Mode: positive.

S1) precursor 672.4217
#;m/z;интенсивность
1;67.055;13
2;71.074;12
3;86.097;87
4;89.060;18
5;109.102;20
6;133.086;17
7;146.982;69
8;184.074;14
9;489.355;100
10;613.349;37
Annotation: Tentatively the lipid PC 25:1;O (C33H64NO9P, [M+Na]+). (p = 0.63). It comes off at 7.4 min.
Peaks: 613.349: C30H55NaO9P+ (C3H9N lost) | 489.355: C28H50NaO5+ (C5H14NO4P lost) | 146.982: C2H5NaO4P+ | 109.102: C8H13+ | 86.097: C5H12N+ | 67.055: C5H7+

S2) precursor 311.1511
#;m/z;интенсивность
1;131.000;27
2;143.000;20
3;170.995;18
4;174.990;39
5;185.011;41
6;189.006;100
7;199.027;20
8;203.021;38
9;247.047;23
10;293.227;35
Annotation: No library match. Formula: undetermined. It comes off at 7.4 min.

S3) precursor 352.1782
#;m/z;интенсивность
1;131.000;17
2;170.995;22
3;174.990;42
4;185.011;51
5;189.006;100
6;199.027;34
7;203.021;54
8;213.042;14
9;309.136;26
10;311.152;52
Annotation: Reads as metal adduct ion. (p = 0.76). It comes off at 7.5 min.

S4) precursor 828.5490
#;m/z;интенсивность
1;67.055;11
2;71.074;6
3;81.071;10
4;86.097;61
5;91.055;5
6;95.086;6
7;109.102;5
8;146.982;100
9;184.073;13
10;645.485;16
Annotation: Ion C46H80NNaO8P+, likely [M+Na]+ of C46H80NO8P; structure open. Class: Glycerophospholipids. (p = 0.81). It comes off at 7.5 min.
Peaks: 645.485: C34H71NaO7P+ (C12H9NO lost) | 146.982: C2H5NaO4P+ | 109.102: C8H13+ | 95.086: C7H11+ | 91.055: C7H7+ | 86.097: C5H12N+ | 81.071: C6H9+ | 67.055: C5H7+

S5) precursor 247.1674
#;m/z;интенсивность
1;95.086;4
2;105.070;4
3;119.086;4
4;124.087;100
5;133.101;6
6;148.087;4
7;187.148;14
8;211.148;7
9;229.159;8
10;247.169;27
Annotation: Possibly a dimer of the ion at 124.087. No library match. Formula: undetermined. By mass alone: 124.087 C6H10N3+. It comes off at 7.5 min.

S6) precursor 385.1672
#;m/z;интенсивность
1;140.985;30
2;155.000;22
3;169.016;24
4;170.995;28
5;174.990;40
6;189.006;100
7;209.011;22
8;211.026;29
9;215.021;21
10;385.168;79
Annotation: Probably not a sample metabolite as such: nickel adduct ion, NiC14H35N2O4S+. (p = 0.56). It comes off at 7.5 min.

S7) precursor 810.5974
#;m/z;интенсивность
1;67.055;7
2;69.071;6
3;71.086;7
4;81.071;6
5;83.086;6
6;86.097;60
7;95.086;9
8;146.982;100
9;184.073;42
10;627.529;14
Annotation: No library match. Formula: undetermined. By mass alone: 95.086 C7H11+, 86.097 C5H12N+, 81.071 C6H9+, 67.055 C5H7+. It comes off at 7.5 min.

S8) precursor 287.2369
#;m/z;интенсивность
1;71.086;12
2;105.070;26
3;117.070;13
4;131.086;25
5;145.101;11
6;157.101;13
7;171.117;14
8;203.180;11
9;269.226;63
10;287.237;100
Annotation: Composition C20H31O+; not identified further. (p = 1.00). It comes off at 7.6 min.
Peaks: 287.237: precursor | 203.180: C15H23+ (C5H8O lost) | 171.117: C13H15+ (C7H16O lost) | 157.101: C12H13+ (C8H18O lost) | 145.101: C11H13+ (C9H18O lost) | 131.086: C10H11+ (C10H20O lost) | 117.070: C9H9+ (C11H22O lost) | 105.070: C8H9+ (C12H22O lost) | 71.086: C5H11+

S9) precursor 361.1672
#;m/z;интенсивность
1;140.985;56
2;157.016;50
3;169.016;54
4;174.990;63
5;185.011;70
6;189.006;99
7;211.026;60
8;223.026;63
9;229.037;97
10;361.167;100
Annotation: Reads as metal adduct ion. (p = 0.87). It comes off at 7.6 min.

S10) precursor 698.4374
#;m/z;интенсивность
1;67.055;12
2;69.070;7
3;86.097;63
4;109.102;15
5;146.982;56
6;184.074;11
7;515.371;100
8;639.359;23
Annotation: Tentative composition C35H66NNaO9P+. It comes off at 7.6 min.
Peaks: 146.982: C2H5NaO4P+ | 109.102: C8H13+ | 86.097: C5H12N+ | 69.070: C5H9+ | 67.055: C5H7+

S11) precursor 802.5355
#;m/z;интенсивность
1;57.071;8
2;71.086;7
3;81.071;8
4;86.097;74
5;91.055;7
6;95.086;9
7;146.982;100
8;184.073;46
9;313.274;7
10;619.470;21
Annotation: Ion C44H78NNaO8P+, likely [M+Na]+ of C44H78NO8P; structure open. Class: Glycerophospholipids. (p = 0.87). It comes off at 7.7 min.
Peaks: 313.274: C19H37O3+ | 146.982: C2H5NaO4P+ | 95.086: C7H11+ | 91.055: C7H7+ | 86.097: C5H12N+ | 81.071: C6H9+ | 71.086: C5H11+ | 57.071: C4H9+

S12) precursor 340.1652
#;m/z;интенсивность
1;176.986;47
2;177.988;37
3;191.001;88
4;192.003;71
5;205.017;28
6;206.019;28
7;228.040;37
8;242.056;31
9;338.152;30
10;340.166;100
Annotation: Probably not a sample metabolite as such: calcium adduct ion, CaC13H29N2O4Na+. (p = 0.53). It comes off at 7.7 min.

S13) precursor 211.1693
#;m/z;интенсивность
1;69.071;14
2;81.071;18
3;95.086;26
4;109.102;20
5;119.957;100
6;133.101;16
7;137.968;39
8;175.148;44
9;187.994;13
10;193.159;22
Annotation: Ion C13H23O2+, likely [M+H]+ of C13H22O2; structure open. (p = 0.82). It comes off at 7.7 min.
Peaks: 193.159: C13H21O+ (H2O lost) | 175.148: C13H19+ (2 H2O lost) | 133.101: C10H13+ (C3H10O2 lost) | 109.102: C8H13+ (C5H10O2 lost) | 95.086: C7H11+ (C6H12O2 lost) | 81.071: C6H9+ (C7H14O2 lost) | 69.071: C5H9+ (C8H14O2 lost)

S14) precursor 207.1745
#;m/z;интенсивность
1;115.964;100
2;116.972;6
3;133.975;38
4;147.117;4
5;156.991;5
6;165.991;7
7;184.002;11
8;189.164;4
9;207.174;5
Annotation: Composition C14H23O+; not identified further. This ion alone may not settle the call. Much of the strong signal is not assigned to this ion. It comes off at 7.7 min.

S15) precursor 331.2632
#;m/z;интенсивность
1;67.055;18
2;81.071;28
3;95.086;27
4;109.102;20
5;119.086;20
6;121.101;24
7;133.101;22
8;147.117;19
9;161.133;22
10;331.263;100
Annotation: Tentatively the lipid FA 22:4;O (C22H36O3, [M+H-H2O]+). (p = 0.84). It comes off at 7.7 min.
Peaks: 331.263: precursor | 161.133: C12H17+ (C10H18O2 lost) | 147.117: C11H15+ (C11H20O2 lost) | 133.101: C10H13+ (C12H22O2 lost) | 121.101: C9H13+ | 119.086: C9H11+ | 109.102: C8H13+ | 95.086: C7H11+ | 81.071: C6H9+ | 67.055: C5H7+

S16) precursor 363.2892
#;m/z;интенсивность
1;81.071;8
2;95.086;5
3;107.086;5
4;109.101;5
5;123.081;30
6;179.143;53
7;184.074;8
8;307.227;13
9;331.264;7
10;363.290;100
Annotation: Tentatively methyl 11-(3,4-dimethyl-5-pentylfuran-2-yl)undec-10-enoate, CCCCCc1oc(C=CCCCCCCCCC(=O)OC)c(C)c1C or a related isomer (C23H38O3, [M+H]+). Class: Fatty Acyls. (p = 0.55). It comes off at 7.8 min.
Peaks: 363.290: precursor | 331.264: C22H35O2+ (CH4O lost) | 179.143: C12H19O+ (C11H20O2 lost) | 123.081: C8H11O+ | 109.101: C8H13+ | 107.086: C8H11+ | 95.086: C7H11+ | 81.071: C6H9+
Chance of each structure for C23H38O3 [M+H]+: methyl 11-(3,4-dimethyl-5-pentylfuran-2-yl)undec-10-enoate, CCCCCc1oc(C=CCCCCCCCCC(=O)OC)c(C)c1C (0.55) | other (0.45)

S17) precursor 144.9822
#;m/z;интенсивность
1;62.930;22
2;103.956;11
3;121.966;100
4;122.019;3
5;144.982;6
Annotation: Reads as inorganic or metal-containing ion. (p = 0.80). It comes off at 7.8 min.

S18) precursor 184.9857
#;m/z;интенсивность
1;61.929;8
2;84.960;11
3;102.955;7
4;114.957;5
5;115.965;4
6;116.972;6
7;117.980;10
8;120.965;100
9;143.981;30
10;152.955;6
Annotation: Reads as inorganic or metal-containing ion. (p = 0.80). It comes off at 7.8 min.

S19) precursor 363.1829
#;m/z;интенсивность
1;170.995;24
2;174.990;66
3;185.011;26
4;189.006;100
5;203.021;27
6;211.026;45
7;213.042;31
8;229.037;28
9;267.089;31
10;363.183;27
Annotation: Reads as metal adduct ion. (p = 0.92). It comes off at 7.9 min.

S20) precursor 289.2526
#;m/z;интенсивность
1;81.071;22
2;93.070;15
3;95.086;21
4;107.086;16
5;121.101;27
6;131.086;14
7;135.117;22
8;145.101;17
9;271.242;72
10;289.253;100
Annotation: Ion C20H33O+, likely [M+H-H2O]+ of C20H34O2; structure open. Class: Fatty Acyls. (p = 0.84). It comes off at 7.9 min.
Peaks: 289.253: precursor | 271.242: C20H31+ (H2O lost) | 145.101: C11H13+ (C9H20O lost) | 135.117: C10H15+ (C10H18O lost) | 131.086: C10H11+ (C10H22O lost) | 121.101: C9H13+ (C11H20O lost) | 107.086: C8H11+ (C12H22O lost) | 95.086: C7H11+ (C13H22O lost) | 93.070: C7H9+ (C13H24O lost) | 81.071: C6H9+

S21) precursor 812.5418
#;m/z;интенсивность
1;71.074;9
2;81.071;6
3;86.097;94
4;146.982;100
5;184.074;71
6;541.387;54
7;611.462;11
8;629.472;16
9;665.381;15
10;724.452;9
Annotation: Tentatively the lipid PC 34:2;O2 (C42H80NO10P, [M+Na]+). (p = 0.54). It comes off at 7.9 min.
Peaks: 629.472: C39H66O4P+ (C3H14NNaO6 lost) | 611.462: C39H64O3P+ | 146.982: C2H5NaO4P+ | 86.097: C5H12N+ | 81.071: C6H9+

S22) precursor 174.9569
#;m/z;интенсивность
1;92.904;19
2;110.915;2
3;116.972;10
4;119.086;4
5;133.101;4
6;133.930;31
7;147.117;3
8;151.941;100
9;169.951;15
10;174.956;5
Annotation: Reads as inorganic or metal-containing ion. (p = 0.80). It comes off at 8.0 min.

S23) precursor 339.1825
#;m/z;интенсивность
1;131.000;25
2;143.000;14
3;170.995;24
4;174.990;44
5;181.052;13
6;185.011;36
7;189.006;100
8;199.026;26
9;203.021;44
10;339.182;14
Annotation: Probably not a sample metabolite as such: nickel adduct ion, NiC18H33O2+. (p = 0.64). It comes off at 8.1 min.

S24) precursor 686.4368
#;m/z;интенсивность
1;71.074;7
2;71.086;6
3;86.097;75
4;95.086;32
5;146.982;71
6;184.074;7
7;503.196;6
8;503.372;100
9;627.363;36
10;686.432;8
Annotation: Probably PC 26:1;O, C34H66NO9P, as [M+Na]+. (p = 0.83). It comes off at 8.1 min.
Peaks: 686.432: precursor | 503.372: C29H52NaO5+ (C5H14NO4P lost) | 146.982: C2H5NaO4P+ | 95.086: C7H11+ | 86.097: C5H12N+ | 71.086: C5H11+

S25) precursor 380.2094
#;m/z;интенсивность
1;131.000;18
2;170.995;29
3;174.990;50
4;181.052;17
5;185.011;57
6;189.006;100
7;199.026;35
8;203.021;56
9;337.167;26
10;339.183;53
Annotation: Reads as metal adduct ion. (p = 0.87). It comes off at 8.1 min.

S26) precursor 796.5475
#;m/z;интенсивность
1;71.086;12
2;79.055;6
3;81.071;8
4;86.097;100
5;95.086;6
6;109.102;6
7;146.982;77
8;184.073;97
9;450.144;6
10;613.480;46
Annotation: Ion C44H79NO9P+, likely [M+H]+ of C44H78NO9P; structure open. (p = 0.82). It comes off at 8.1 min.
Peaks: 184.073: C5H15NO4P+ | 109.102: C8H13+ | 95.086: C7H11+ | 86.097: C5H12N+ | 81.071: C6H9+ | 79.055: C6H7+ | 71.086: C5H11+

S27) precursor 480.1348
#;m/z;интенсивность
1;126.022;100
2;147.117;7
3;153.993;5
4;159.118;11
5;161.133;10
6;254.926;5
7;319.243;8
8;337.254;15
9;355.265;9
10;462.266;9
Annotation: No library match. Formula: undetermined. By mass alone: 161.133 C12H17+, 159.118 C12H15+, 147.117 C11H15+. It comes off at 8.1 min.

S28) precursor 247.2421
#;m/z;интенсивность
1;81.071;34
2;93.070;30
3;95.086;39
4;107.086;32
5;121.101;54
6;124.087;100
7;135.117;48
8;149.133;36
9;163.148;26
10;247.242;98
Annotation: Composition C18H31+; not identified further. (p = 1.00). It comes off at 8.1 min.
Peaks: 247.242: precursor | 163.148: C12H19+ (C6H12 lost) | 149.133: C11H17+ (C7H14 lost) | 135.117: C10H15+ (C8H16 lost) | 121.101: C9H13+ (C9H18 lost) | 107.086: C8H11+ (C10H20 lost) | 95.086: C7H11+ (C11H20 lost) | 93.070: C7H9+ (C11H22 lost) | 81.071: C6H9+ (C12H22 lost)
Chance of each structure: octadeca-7,9,12-trien-6-ol, CCCCCC=CCC=CC=CC(O)CCCCC as [M+H-H2O]+ (0.16) | octadeca-9,12,15-trien-8-ol, CCC=CCC=CCC=CC(O)CCCCCCC as [M+H-H2O]+ (0.08) | octadeca-3,6,9,12-tetraene, CCC=CCC=CCC=CCC=CCCCCC as [M+H]+ (0.06) | other (0.70)

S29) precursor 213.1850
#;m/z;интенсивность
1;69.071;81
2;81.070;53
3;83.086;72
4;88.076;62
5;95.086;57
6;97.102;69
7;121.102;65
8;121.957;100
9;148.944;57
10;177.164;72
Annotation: Composition C13H25O2+; not identified further. (p = 1.00). It comes off at 8.1 min.
Peaks: 177.164: C13H21+ (2 H2O lost) | 97.102: C7H13+ (C6H12O2 lost) | 95.086: C7H11+ (C6H14O2 lost) | 83.086: C6H11+ (C7H14O2 lost) | 81.070: C6H9+ (C7H16O2 lost) | 69.071: C5H9+ (C8H16O2 lost)
Chance of each structure: 13-Hydroxytridecanoic acid, O=C(O)CCCCCCCCCCCCO as [M+H-H2O]+ (0.04) | delta-Tridecalactone, CCCCCCCCC1CCCC(=O)O1 as [M+H]+ (0.04) | 8-hydroxytridecanoic acid, CCCCCC(O)CCCCCCC(=O)O as [M+H-H2O]+ (0.03) | other (0.89)

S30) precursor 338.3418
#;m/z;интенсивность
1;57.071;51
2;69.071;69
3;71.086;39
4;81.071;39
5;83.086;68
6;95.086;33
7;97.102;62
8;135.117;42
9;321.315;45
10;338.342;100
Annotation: Ion C22H44NO+, likely [M+H]+ of C22H43NO; structure open. Class: Fatty Acyls. (p = 0.94). It comes off at 8.2 min.
Peaks: 338.342: precursor | 135.117: C10H15+ | 97.102: C7H13+ | 95.086: C7H11+ | 83.086: C6H11+ | 81.071: C6H9+ | 71.086: C5H11+ | 69.071: C5H9+ | 57.071: C4H9+

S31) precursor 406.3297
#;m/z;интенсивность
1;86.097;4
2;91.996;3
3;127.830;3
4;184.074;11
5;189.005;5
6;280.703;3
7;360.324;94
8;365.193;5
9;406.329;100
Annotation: Tentative composition C23H45NNaO3+. This ion alone may not settle the call. It comes off at 8.2 min.

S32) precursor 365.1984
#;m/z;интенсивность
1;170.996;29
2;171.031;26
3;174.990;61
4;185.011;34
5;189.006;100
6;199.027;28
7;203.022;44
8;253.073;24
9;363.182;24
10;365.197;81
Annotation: Reads as metal adduct ion. (p = 0.73). It comes off at 8.2 min.

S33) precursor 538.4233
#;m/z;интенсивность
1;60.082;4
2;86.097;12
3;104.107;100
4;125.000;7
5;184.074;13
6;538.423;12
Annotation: Ion C28H61NO6P+, likely [M+H]+ of C28H60NO6P; structure open. Class: Glycerophospholipids. (p = 0.88). It comes off at 8.4 min.
Peaks: 538.423: precursor | 184.074: C5H15NO4P+ | 125.000: C2H6O4P+ | 104.107: C5H14NO+ | 86.097: C5H12N+

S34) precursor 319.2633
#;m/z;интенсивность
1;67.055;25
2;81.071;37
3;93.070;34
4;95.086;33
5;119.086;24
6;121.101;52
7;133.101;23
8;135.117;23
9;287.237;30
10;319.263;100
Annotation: Tentatively the lipid FA 20:3;O methyl ester (C21H36O3, [M+H-H2O]+). (p = 0.74). It comes off at 8.5 min.
Peaks: 319.263: precursor | 287.237: C20H31O+ (CH4O lost) | 135.117: C10H15+ (C11H20O2 lost) | 133.101: C10H13+ (C11H22O2 lost) | 121.101: C9H13+ (C12H22O2 lost) | 119.086: C9H11+ | 95.086: C7H11+ | 93.070: C7H9+ | 81.071: C6H9+ | 67.055: C5H7+

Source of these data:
Study organism: Mus musculus
MS platform: Q Exactive
Preparation in this study: Serum extracted with No Phree kit; C18 reversed-phase UHPLC on Thermo Q Exactive, positive polarity LC-MS/MS.
Method: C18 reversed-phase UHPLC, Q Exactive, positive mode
Project: Lab Serum Samples - No Phree Kit 020520
